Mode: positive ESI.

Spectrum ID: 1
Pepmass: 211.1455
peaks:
154.0746	100
98.0631	44
138.1290	43 = C9H16N+ loss of C2H3NO2
153.0672	32 = C7H9N2O2+ loss of C4H10
127.0877	21 = C6H11N2O+ loss of C5H8O
114.0922	17 = C6H12NO+ loss of C5H7NO
109.0784	17
97.0456	16
155.0753	16
155.1514	13
-> [M+H]+ of C11H18N2O2; a weak lead is Cyclo(proline-leucine), CC(C)CC1NC(=O)C2CCCN2C1=O or something close to it. Class: Carboxylic acids and derivatives. Estimated probability 0.56. Retention time: 1100 s.
Chance of each structure for C11H18N2O2 [M+H]+: Cyclo(proline-leucine), CC(C)CC1NC(=O)C2CCCN2C1=O, p=0.56 | CCCCC1NC(=O)C2CCCN2C1=O, p=0.04 | other, p=0.40

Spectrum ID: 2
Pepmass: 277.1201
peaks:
120.0817	100 = C8H10N+
103.0571	12
149.0225	11 = C8H5O3+
184.1309	11
96.0447	10 = C5H6NO+
104.0553	10
130.0669	10
155.0553	10
166.0930	10
121.0885	9
-> C14H17N2O4+; most likely C14H16N2O4 as [M+H]+. No structure assigned. Class: Carboxylic acids and derivatives. Estimated probability 0.77. Retention time: 1118 s.

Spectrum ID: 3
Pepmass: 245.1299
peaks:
120.0818	100 = C8H10N+
154.0735	81
121.0856	32
98.0603	19 = C5H8NO+
103.0537	18 = C8H7+
153.0663	17 = C7H9N2O2+ loss of C7H8
125.0711	14 = C6H9N2O+
172.1139	13 = C12H14N+ loss of C2H3NO2
137.0715	11 = C7H9N2O+
155.0772	10
-> [M+H]+ of C14H16N2O2; a weak lead is cyclo(L-Phe-D-Pro), O=C1NC(Cc2ccccc2)C(=O)N2CCCC12 or something close to it. Class: Carboxylic acids and derivatives. Estimated probability 0.56. Retention time: 1179 s.
Chance of each structure for C14H16N2O2 [M+H]+: cyclo(L-Phe-D-Pro), O=C1NC(Cc2ccccc2)C(=O)N2CCCC12, p=0.36 | other, p=0.64

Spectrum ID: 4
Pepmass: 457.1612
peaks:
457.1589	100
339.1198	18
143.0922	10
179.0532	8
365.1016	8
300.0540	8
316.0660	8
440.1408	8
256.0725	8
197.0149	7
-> No confident match or formula. Retention time: 1205 s.

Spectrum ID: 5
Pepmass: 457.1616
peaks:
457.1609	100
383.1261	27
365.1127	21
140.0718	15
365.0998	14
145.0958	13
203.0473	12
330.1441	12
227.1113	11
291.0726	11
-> Unassigned. Retention time: 1208 s.

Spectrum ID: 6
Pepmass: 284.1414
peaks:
130.0656	100 = C9H8N+
131.0682	20
170.0632	18
116.1122	8
229.1036	7
153.0699	7 = C12H9+
109.1042	7
131.9797	7
128.0577	7
115.0556	7 = C9H7+
-> [M+H]+ of C16H17N3O2; a weak lead is cyclo(L-Trp-L-Pro), O=C1NC(Cc2c[nH]c3ccccc23)C(=O)N2CCCC12 or something close to it. Estimated probability 0.56. Retention time: 1211 s.
Chance of each structure for C16H17N3O2 [M+H]+: cyclo(L-Trp-L-Pro), O=C1NC(Cc2c[nH]c3ccccc23)C(=O)N2CCCC12, p=0.56 | CC=C1NC(=O)C(Cc2c[nH]c3ccccc23)N(C)C1=O, p=0.05 | other, p=0.39

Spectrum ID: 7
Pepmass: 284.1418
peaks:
130.0655	100 = C9H8N+
131.0701	26
132.0799	16 = C9H10N+
170.0638	14
128.0531	14
113.0627	12
224.0814	11 = C13H10N3O+ loss of C3H8O
117.0530	9
182.0016	8
159.0916	8 = C10H11N2+
-> [M+H]+ of C16H17N3O2; a weak lead is cyclo(L-Trp-L-Pro), O=C1NC(Cc2c[nH]c3ccccc23)C(=O)N2CCCC12 or something close to it. Class: Carboxylic acids and derivatives. Estimated probability 0.56. Retention time: 1212 s.
Chance of each structure for C16H17N3O2 [M+H]+: cyclo(L-Trp-L-Pro), O=C1NC(Cc2c[nH]c3ccccc23)C(=O)N2CCCC12, p=0.56 | CC=C1NC(=O)C(Cc2c[nH]c3ccccc23)N(C)C1=O, p=0.03 | other, p=0.41

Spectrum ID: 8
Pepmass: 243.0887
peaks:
172.0860	100 = C10H10N3+ loss of C2HNO2
198.0660	96 = C11H8N3O+ loss of CH3NO
199.0701	49
170.0724	39 = C10H8N3+ loss of C2H3NO2
145.0775	39 = C9H9N2+ loss of C3H2N2O2
216.0768	32 = C11H10N3O2+ loss of HCN
200.0802	30 = C11H10N3O+ loss of HNCO
130.0669	20
141.9584	15
182.0642	14
-> Tentatively lumichrome, Cc1cc2nc3[nH]c(=O)[nH]c(=O)c3nc2cc1C (C12H10N4O2, [M+H]+). Class: Pteridines and derivatives. Estimated probability 0.56. Retention time: 1238 s.
Chance of each structure for C12H10N4O2 [M+H]+: lumichrome, Cc1cc2nc3[nH]c(=O)[nH]c(=O)c3nc2cc1C, p=0.56 | other, p=0.44

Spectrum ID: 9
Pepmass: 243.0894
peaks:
172.0868	100 = C10H10N3+ loss of C2HNO2
198.0677	95 = C11H8N3O+ loss of CH3NO
145.0786	57
170.0707	54 = C10H8N3+ loss of C2H3NO2
157.0665	40
216.0805	36
199.0707	32
173.0850	24
118.0637	23 = C8H8N+
104.0587	18
-> Tentatively lumichrome, Cc1cc2nc3[nH]c(=O)[nH]c(=O)c3nc2cc1C (C12H10N4O2, [M+H]+). Class: Pteridines and derivatives. A better scan would help confirm this. Estimated probability 0.52. Retention time: 1240 s.
Chance of each structure for C12H10N4O2 [M+H]+: lumichrome, Cc1cc2nc3[nH]c(=O)[nH]c(=O)c3nc2cc1C, p=0.52 | other, p=0.48

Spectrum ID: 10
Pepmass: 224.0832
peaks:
179.0605	100 = C12H7N2+ loss of CH3NO
207.0525	18
181.0730	11
128.0529	11
140.9677	11
150.0400	11
180.0670	11
127.9764	10
206.0618	10
198.0744	10
-> Ion formula probably C13H10N3O+. Estimated probability 0.62. Retention time: 1363 s.
Chance of each structure for C13H9N3O [M+H]+: phenazine-1-carboxamide, NC(=O)c1cccc2nc3ccccc3nc12, p=0.16 | other, p=0.84

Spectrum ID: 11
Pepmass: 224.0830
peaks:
179.0619	100 = C12H7N2+ loss of CH3NO
180.0624	36
207.0582	27
181.0730	19
224.0859	17
126.9568	11
196.0885	11 = C12H10N3+ loss of CO
98.9675	10
182.0783	9
133.0513	9
-> [M+H]+ of C13H9N3O; a weak lead is phenazine-1-carboxamide, NC(=O)c1cccc2nc3ccccc3nc12 or something close to it. Estimated probability 0.58. Retention time: 1364 s.
Chance of each structure for C13H9N3O [M+H]+: phenazine-1-carboxamide, NC(=O)c1cccc2nc3ccccc3nc12, p=0.45 | other, p=0.55

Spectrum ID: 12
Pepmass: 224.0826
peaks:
179.0605	100 = C12H7N2+ loss of CH3NO
180.0609	20
181.0819	11
152.0532	10
207.0591	9
224.0812	8 = C13H10N3O+ (precursor)
159.0340	8
209.0154	7
129.0494	6
177.1073	6
-> [M+H]+ of C13H9N3O; a weak lead is phenazine-1-carboxamide, NC(=O)c1cccc2nc3ccccc3nc12 or something close to it. Class: Diazanaphthalenes. Estimated probability 0.56. Retention time: 1366 s.
Chance of each structure for C13H9N3O [M+H]+: phenazine-1-carboxamide, NC(=O)c1cccc2nc3ccccc3nc12, p=0.45 | other, p=0.55

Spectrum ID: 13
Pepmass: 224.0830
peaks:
179.0599	100 = C12H7N2+ loss of CH3NO
207.0553	28 = C13H7N2O+ loss of NH3
180.0614	20
152.0506	15 = C11H6N+ loss of C2H4N2O
181.0744	14 = C12H9N2+ loss of HNCO
170.0588	11 = C11H8NO+ loss of C2H2N2
123.0402	8
140.9161	8
159.1044	8
153.0418	7
-> [M+H]+ of C13H9N3O; a weak lead is phenazine-1-carboxamide, NC(=O)c1cccc2nc3ccccc3nc12 or something close to it. A better scan would help confirm this. Estimated probability 0.54. Retention time: 1368 s.
Chance of each structure for C13H9N3O [M+H]+: phenazine-1-carboxamide, NC(=O)c1cccc2nc3ccccc3nc12, p=0.36 | other, p=0.64

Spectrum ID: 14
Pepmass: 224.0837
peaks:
179.0601	100 = C12H7N2+ loss of CH3NO
181.0778	33 = C12H9N2+ loss of HNCO
180.0626	22
207.0525	14
196.0865	12 = C12H10N3+ loss of CO
129.0591	7
198.0971	7
121.0008	7
153.0649	7
159.9662	7
-> C13H10N3O+; most likely C13H9N3O as [M+H]+. No structure assigned. A better scan would help confirm this. Estimated probability 0.88. Retention time: 1369 s.
Chance of each structure for C13H9N3O [M+H]+: phenazine-1-carboxamide, NC(=O)c1cccc2nc3ccccc3nc12, p=0.36 | other, p=0.64

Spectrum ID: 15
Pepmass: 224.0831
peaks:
179.0602	100 = C12H7N2+ loss of CH3NO
180.0646	26
207.0533	24
152.0491	21 = C11H6N+ loss of C2H4N2O
196.0875	16 = C12H10N3+ loss of CO
197.0740	15
224.0810	15 = C13H10N3O+ (precursor)
181.0745	15 = C12H9N2+ loss of HNCO
209.0148	10
182.0856	8
-> C13H10N3O+; most likely C13H9N3O as [M+H]+. No structure assigned. A better scan would help confirm this. Estimated probability 0.88. Retention time: 1371 s.
Chance of each structure for C13H9N3O [M+H]+: phenazine-1-carboxamide, NC(=O)c1cccc2nc3ccccc3nc12, p=0.36 | other, p=0.64

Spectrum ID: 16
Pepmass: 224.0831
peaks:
179.0604	100 = C12H7N2+ loss of CH3NO
181.0757	25 = C12H9N2+ loss of HNCO
180.0636	23
207.0540	18 = C13H7N2O+ loss of NH3
224.0810	10 = C13H10N3O+ (precursor)
196.0857	9 = C12H10N3+ loss of CO
197.0005	6
126.9611	5
128.0552	5
98.9555	5
-> Likely phenazine-1-carboxamide, NC(=O)c1cccc2nc3ccccc3nc12 (C13H9N3O, [M+H]+). Class: Diazanaphthalenes. Estimated probability 0.87. Retention time: 1372 s.
Chance of each structure for C13H9N3O [M+H]+: phenazine-1-carboxamide, NC(=O)c1cccc2nc3ccccc3nc12, p=0.87 | other, p=0.13

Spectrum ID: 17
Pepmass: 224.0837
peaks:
179.0605	100 = C12H7N2+ loss of CH3NO
181.0758	17 = C12H9N2+ loss of HNCO
207.0543	17 = C13H7N2O+ loss of NH3
180.0625	17
152.0500	13 = C11H6N+ loss of C2H4N2O
224.0855	6
209.0063	5
208.0581	4
153.0489	4
197.0742	4
-> C13H10N3O+; most likely C13H9N3O as [M+H]+. No structure assigned. A better scan would help confirm this. Estimated probability 0.87. Retention time: 1378 s.
Chance of each structure for C13H9N3O [M+H]+: phenazine-1-carboxamide, NC(=O)c1cccc2nc3ccccc3nc12, p=0.36 | other, p=0.64

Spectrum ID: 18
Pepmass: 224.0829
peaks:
179.0609	100 = C12H7N2+ loss of CH3NO
180.0625	20
181.0769	17 = C12H9N2+ loss of HNCO
207.0543	12 = C13H7N2O+ loss of NH3
152.0483	7 = C11H6N+ loss of C2H4N2O
182.0835	7
128.0522	6
171.0550	6 = C10H7N2O+ loss of C3H3N
153.0455	6
197.0775	5
-> Likely phenazine-1-carboxamide, NC(=O)c1cccc2nc3ccccc3nc12 (C13H9N3O, [M+H]+). Class: Diazanaphthalenes. Estimated probability 0.89. Retention time: 1379 s.
Chance of each structure for C13H9N3O [M+H]+: phenazine-1-carboxamide, NC(=O)c1cccc2nc3ccccc3nc12, p=0.89 | other, p=0.11

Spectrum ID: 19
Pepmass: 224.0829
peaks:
179.0610	100 = C12H7N2+ loss of CH3NO
180.0670	32
181.0736	24
207.0562	17 = C13H7N2O+ loss of NH3
153.0425	15
152.0494	15 = C11H6N+ loss of C2H4N2O
196.0871	14 = C12H10N3+ loss of CO
224.0816	11 = C13H10N3O+ (precursor)
128.0509	10 = C9H6N+ loss of C4H4N2O
99.9736	10
-> C13H10N3O+; most likely C13H9N3O as [M+H]+. No structure assigned. A better scan would help confirm this. Estimated probability 0.87. Retention time: 1381 s.
Chance of each structure for C13H9N3O [M+H]+: phenazine-1-carboxamide, NC(=O)c1cccc2nc3ccccc3nc12, p=0.36 | other, p=0.64

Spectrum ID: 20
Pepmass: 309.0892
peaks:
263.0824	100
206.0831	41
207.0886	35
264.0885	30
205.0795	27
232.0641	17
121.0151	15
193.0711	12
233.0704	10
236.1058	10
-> Ion formula probably C17H13N2O4+. Retention time: 1391 s.

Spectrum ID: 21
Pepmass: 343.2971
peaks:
240.2310	100 = C15H30NO+
241.2340	27
183.1733	12 = C12H23O+
184.1751	11
243.2386	7
95.0834	6
242.2387	6
109.1036	5
165.1688	4
97.0629	4
-> The ion is C19H39N2O3+. Class: Carboxylic acids and derivatives. A better scan would help confirm this. Estimated probability 0.94. Retention time: 1513 s.

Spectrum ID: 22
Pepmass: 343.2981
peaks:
240.2324	100 = C15H30NO+
241.2334	47
183.1745	24 = C12H23O+
109.1047	12
160.9465	8
95.0878	6
165.1557	6
184.1833	6
118.9764	6
240.1832	6
-> The ion is C19H39N2O3+. Class: Carboxylic acids and derivatives. A better scan would help confirm this. Estimated probability 0.97. Retention time: 1520 s.

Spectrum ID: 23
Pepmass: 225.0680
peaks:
179.0601	100 = C12H7N2+ loss of CH2O2
180.0621	27
152.0510	13 = C11H6N+ loss of C2H3NO2
207.0534	13 = C13H7N2O+ loss of H2O
125.0430	10
181.0606	10
165.9747	9
164.0479	9
101.9423	8
111.0410	8
-> Tentatively phenazine-1-carboxylic acid, O=C(O)c1cccc2nc3ccccc3nc12 (C13H8N2O2, [M+H]+). Class: Diazanaphthalenes. Estimated probability 0.56. Retention time: 1558 s.
Chance of each structure for C13H8N2O2 [M+H]+: phenazine-1-carboxylic acid, O=C(O)c1cccc2nc3ccccc3nc12, p=0.56 | other, p=0.44

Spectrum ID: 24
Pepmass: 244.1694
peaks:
159.0674	100
244.1701	97 = C16H22NO+ (precursor)
172.0754	18 = C11H10NO+ loss of C5H12
160.0728	15
112.9696	9
173.0820	9
146.0632	9
198.0966	9
187.0963	8
145.0540	8
-> C16H22NO+; most likely C16H21NO as [M+H]+. No structure assigned. Class: Quinolines and derivatives. Estimated probability 0.77. Retention time: 1571 s.

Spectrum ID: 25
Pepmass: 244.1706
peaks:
159.0671	100
244.1693	87 = C16H22NO+ (precursor)
172.0761	46 = C11H10NO+ loss of C5H12
160.0716	33
173.0842	17
132.0792	14
158.0583	14
184.0786	13
242.1542	13
185.0836	11
-> C16H22NO+; most likely C16H21NO as [M+H]+. No structure assigned. A better scan would help confirm this. Estimated probability 0.82. Retention time: 1572 s.
Chance of each structure for C16H21NO [M+H]+: HHQ, CCCCCCCc1cc(=O)c2ccccc2[nH]1, p=0.13 | 2-(5-methylhexyl)-1H-quinolin-4-one, CC(C)CCCCc1cc(=O)c2ccccc2[nH]1, p=0.05 | other, p=0.82

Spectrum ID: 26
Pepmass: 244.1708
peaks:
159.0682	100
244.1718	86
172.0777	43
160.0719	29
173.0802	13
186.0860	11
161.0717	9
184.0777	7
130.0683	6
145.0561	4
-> C16H22NO+; most likely C16H21NO as [M+H]+. No structure assigned. A better scan would help confirm this. Estimated probability 0.82. Retention time: 1575 s.
Chance of each structure for C16H21NO [M+H]+: HHQ, CCCCCCCc1cc(=O)c2ccccc2[nH]1, p=0.13 | 2-(5-methylhexyl)-1H-quinolin-4-one, CC(C)CCCCc1cc(=O)c2ccccc2[nH]1, p=0.05 | other, p=0.82

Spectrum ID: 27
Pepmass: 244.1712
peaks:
159.0686	100
244.1684	83 = C16H22NO+ (precursor)
172.0763	37 = C11H10NO+ loss of C5H12
160.0750	21 = C10H10NO+ loss of C6H12
130.0654	12 = C9H8N+
160.0447	8
173.0822	7
145.0818	7
174.0990	7
146.0574	7
-> C16H22NO+; most likely C16H21NO as [M+H]+. No structure assigned. A better scan would help confirm this. Estimated probability 0.82. Retention time: 1580 s.
Chance of each structure for C16H21NO [M+H]+: HHQ, CCCCCCCc1cc(=O)c2ccccc2[nH]1, p=0.13 | 2-(5-methylhexyl)-1H-quinolin-4-one, CC(C)CCCCc1cc(=O)c2ccccc2[nH]1, p=0.05 | other, p=0.82

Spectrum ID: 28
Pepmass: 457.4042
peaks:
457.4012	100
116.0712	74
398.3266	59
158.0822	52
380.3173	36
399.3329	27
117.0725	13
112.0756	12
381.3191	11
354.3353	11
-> Neutral losses: C3H9N to 398.3266. Candidate ion formulas, none certain: C26H53N2O4+ (score 0.20, explains 74%). Retention time: 1588 s.

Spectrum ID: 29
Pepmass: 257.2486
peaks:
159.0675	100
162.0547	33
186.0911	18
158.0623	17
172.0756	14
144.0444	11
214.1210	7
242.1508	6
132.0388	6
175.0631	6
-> Unassigned. Retention time: 1588 s.

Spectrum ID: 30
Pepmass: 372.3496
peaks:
283.2625	100 = C18H35O2+ loss of C4H11NO
284.2680	17
283.1973	10
370.3105	10
193.0609	9
277.0574	8
295.2003	8
250.1534	8
82.1158	8
268.2597	8
-> Ion formula probably C22H46NO3+. Estimated probability 0.65. Retention time: 1654 s.

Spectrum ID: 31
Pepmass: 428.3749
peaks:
309.2791	100 = C20H37O2+
310.2818	29
133.0457	15
149.0455	14
311.2863	14
158.9609	13
151.0437	9
159.0763	9
267.0820	9
117.0527	8
-> Ion formula probably C25H50NO4+. Estimated probability 0.80. Retention time: 1654 s.

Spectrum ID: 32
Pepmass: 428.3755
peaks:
309.2791	100 = C20H37O2+
310.2821	39
158.9638	13
201.0166	11
109.1008	10 = C8H13+
398.2369	9
222.2057	9
308.9159	9
370.2723	9
147.0697	9
-> Ion formula probably C25H50NO4+. Estimated probability 0.81. Retention time: 1655 s.
Chance of each structure for C25H50NO4 [M]+: CCCCCCCCC=CCCCCCCCC(=O)OCC[N+](C)(CCO)CCO, p=0.29 | CCCCCCCCC=CCCCCCCCC(=O)OCC[N+](C)(C)CC(O)CO, p=0.11 | other, p=0.60

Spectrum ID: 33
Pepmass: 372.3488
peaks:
283.2629	100 = C18H35O2+ loss of C4H11NO
284.2702	25
191.0868	11
219.0380	11
109.0686	10
347.0143	10
282.9999	10
155.1391	9
199.0078	9
119.0825	9
-> Ion formula probably C22H46NO3+. Estimated probability 0.75. Retention time: 1655 s.

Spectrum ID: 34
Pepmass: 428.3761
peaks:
309.2777	100 = C20H37O2+
310.2829	30
133.0512	17 = C5H9O4+
134.0503	16
149.0442	15
158.9651	11
123.1172	11 = C9H15+
93.0751	10
189.0736	9
193.1605	9 = C13H21O+
-> Ion formula probably C25H50NO4+. Estimated probability 0.68. Retention time: 1657 s.

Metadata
Organism or sample type: Pseudomonas aeruginosa
Acquired on: maXis
Preparation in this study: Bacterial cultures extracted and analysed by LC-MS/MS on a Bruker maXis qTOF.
Genotype: phzF2 transposon insertion mutant
Strain: PAO1 phzF2 transposon mutant
Title: Paeruginosa PAO1 - PhzF2 metabolomics
MassIVE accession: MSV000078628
